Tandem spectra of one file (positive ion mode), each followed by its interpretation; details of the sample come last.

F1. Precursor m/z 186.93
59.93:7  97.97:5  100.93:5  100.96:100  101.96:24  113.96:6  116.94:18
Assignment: Reads as inorganic or metal-containing ion. Confidence 0.65. It comes off at 21 s.

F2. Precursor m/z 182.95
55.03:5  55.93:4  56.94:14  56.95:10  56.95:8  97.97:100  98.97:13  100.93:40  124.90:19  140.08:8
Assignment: Reads as inorganic or metal-containing ion. Confidence 0.80. It comes off at 71 s.

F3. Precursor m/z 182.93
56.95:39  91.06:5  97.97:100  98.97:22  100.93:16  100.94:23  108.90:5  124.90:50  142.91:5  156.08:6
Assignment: Reads as inorganic or metal-containing ion. Confidence 0.80. It comes off at 88 s.

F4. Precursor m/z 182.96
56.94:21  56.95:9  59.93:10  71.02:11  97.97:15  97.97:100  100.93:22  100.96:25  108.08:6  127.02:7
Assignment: Reads as inorganic or metal-containing ion. Confidence 0.80. It comes off at 402 s.

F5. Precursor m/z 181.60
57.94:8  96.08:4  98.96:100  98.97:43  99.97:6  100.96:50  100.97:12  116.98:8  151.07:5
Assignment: Reads as inorganic or metal-containing ion. Confidence 0.80. It comes off at 635 s.

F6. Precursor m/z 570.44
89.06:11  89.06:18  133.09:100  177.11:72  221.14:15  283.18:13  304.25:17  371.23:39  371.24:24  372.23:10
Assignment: Best ion formula, uncertain: C32H60NO7+. Confidence 0.55. It comes off at 656 s.

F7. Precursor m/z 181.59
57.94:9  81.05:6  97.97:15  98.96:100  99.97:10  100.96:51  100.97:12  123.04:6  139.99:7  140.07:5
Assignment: Reads as inorganic or metal-containing ion. Confidence 0.80. It comes off at 690 s.

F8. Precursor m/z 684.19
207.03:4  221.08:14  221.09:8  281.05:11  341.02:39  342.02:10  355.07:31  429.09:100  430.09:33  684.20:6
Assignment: Reads as siloxane background ion. Confidence 0.95. It comes off at 861 s.

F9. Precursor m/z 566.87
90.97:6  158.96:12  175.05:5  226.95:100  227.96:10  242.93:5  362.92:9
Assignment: Reads as inorganic or metal-containing ion. Confidence 0.80. It comes off at 991 s.

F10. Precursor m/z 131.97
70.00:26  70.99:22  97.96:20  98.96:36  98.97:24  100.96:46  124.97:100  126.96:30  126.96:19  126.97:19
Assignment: Reads as inorganic or metal-containing ion. Confidence 0.65. It comes off at 996 s.

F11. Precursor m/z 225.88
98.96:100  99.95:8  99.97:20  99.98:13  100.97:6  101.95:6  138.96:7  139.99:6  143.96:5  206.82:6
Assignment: Reads as inorganic or metal-containing ion. Confidence 0.65. It comes off at 1001 s.

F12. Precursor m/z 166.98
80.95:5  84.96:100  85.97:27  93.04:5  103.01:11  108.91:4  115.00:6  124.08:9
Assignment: Reads as inorganic or metal-containing ion. Confidence 0.65. It comes off at 1028 s.

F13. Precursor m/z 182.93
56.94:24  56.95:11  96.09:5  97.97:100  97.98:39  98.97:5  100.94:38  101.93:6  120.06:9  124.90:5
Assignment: Reads as inorganic or metal-containing ion. Confidence 0.80. It comes off at 1049 s.

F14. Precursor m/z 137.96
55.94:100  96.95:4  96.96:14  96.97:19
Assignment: Reads as inorganic or metal-containing ion. Confidence 0.65. It comes off at 1052 s.

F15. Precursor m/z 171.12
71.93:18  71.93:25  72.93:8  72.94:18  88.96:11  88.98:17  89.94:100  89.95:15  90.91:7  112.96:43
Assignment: Reads as inorganic or metal-containing ion. Confidence 0.80. It comes off at 1074 s.

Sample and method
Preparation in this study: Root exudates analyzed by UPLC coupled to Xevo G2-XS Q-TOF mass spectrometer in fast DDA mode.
Sample: run type: pooled QC
Project: CoverCrop RootExudates LCMS/MS DDA
Keywords: cover crops
Accession: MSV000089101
